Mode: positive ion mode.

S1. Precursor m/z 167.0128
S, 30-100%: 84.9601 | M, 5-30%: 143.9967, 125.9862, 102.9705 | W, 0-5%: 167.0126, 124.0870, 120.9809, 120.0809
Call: Reads as inorganic or metal-containing ion. Eluted at 6.8 min.

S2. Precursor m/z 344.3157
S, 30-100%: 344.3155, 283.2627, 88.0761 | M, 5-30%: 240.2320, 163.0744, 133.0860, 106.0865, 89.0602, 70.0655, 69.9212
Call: Fragments: 283.2627 C18H35O2+, 106.0865 C4H12NO2+, 88.0761 C4H10NO+. [M+H]+ of C20H41NO3; a weak lead is N,N-bis(2-hydroxyethyl)hexadecanamide, CCCCCCCCCCCCCCCC(=O)N(CCO)CCO or something close to it. Class: Fatty Acyls. Eluted at 6.8 min.
Candidates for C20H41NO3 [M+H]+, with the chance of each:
- N,N-bis(2-hydroxyethyl)hexadecanamide, CCCCCCCCCCCCCCCC(=O)N(CCO)CCO 53%
- none of these 47%

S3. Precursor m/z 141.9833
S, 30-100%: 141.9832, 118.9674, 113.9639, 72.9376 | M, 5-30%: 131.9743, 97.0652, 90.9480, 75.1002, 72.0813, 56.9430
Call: Likely chromium adduct ion: CrC2H6N2O2+. Eluted at 6.8 min.

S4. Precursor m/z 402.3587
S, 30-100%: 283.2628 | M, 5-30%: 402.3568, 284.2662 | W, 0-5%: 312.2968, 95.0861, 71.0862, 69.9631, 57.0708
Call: [M]+ of C23H48NO4; probably 2-hexadecanoyloxyethyl-bis(2-hydroxyethyl)-methylazanium, CCCCCCCCCCCCCCCC(=O)OCC[N+](C)(CCO)CCO or a near isomer. Eluted at 6.8 min.
Candidates, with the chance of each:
- 2-hexadecanoyloxyethyl-bis(2-hydroxyethyl)-methylazanium, CCCCCCCCCCCCCCCC(=O)OCC[N+](C)(CCO)CCO as [M]+ 70%
- 2-[2-[2-(methylamino)ethoxy]ethoxy]ethyl hexadecanoate, CCCCCCCCCCCCCCCC(=O)OCCOCCOCCNC as [M+H]+ 5%
- none of these 25%

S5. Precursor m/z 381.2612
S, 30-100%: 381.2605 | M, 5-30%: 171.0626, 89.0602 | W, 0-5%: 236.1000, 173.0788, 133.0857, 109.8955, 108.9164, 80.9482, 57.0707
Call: Fragment formulas: 173.0788 C6H14NaO4+, 171.0626 C6H12NaO4+, 57.0707 C4H9+. Tentative composition C20H38NaO5+. Eluted at 6.8 min.

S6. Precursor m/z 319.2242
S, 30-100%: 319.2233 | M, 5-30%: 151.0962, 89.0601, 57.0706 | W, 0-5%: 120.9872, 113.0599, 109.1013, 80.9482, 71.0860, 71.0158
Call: Fragments: 113.0599 C6H9O2+, 109.1013 C8H13+, 71.0860 C5H11+, 57.0706 C4H9+. Tentative composition C18H32NaO3+. Eluted at 6.8 min.

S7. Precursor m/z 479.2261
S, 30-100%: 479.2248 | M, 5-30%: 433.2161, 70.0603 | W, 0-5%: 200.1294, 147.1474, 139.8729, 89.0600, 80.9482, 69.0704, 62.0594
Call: Tentative composition C23H36NaO9+. This scan alone may not settle the call. Eluted at 6.8 min.

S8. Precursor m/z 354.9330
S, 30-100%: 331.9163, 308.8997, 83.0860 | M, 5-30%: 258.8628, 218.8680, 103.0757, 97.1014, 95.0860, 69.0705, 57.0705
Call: Reads as inorganic or metal-containing ion. This scan alone may not settle the call. Eluted at 6.8 min.

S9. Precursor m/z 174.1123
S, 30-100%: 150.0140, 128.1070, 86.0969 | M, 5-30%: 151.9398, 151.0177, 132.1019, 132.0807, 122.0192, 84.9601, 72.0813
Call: Precursor loses C2H2O to 132.1019, CH2O2 to 128.1070. Main product ions: 132.1019 C6H14NO2+, 128.1070 C7H14NO+, 86.0969 C5H12N+. C8H16NO3+; most likely C8H15NO3 as [M+H]+. No structure assigned. Eluted at 6.8 min.

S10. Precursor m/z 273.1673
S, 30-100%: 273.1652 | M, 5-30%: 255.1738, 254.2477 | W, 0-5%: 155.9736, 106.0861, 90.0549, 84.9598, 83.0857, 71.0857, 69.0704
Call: Small ions: 106.0861 C4H12NO2+, 83.0857 C6H11+, 71.0857 C5H11+, 69.0704 C5H9+. Formula: undetermined. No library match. Eluted at 6.8 min.

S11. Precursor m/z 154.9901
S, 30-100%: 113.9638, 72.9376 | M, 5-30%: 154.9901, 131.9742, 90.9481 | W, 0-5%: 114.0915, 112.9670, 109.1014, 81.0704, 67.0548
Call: Reads as inorganic or metal-containing ion. Eluted at 6.8 min.

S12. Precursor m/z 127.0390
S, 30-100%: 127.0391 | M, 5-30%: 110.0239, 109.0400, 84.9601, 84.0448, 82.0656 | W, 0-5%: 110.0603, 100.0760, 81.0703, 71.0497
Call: Tentative composition C6H7O3+. This scan alone may not settle the call. Eluted at 6.8 min.

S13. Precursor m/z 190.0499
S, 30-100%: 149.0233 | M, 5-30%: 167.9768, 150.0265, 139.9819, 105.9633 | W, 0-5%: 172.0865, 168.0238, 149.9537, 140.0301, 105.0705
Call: Tentative composition C10H8NO3+. This ion alone may not settle the call. Eluted at 6.8 min.

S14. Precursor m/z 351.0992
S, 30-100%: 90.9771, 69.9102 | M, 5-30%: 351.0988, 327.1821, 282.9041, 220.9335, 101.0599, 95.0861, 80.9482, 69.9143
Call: Tentative composition C19H20KO4+. This ion alone may not settle the call. Eluted at 6.8 min.

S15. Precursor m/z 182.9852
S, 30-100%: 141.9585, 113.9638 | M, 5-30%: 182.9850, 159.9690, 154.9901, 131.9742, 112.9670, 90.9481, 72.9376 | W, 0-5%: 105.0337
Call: Reads as inorganic or metal-containing ion. Eluted at 6.9 min.

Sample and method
Acquired on: Q Exactive
Run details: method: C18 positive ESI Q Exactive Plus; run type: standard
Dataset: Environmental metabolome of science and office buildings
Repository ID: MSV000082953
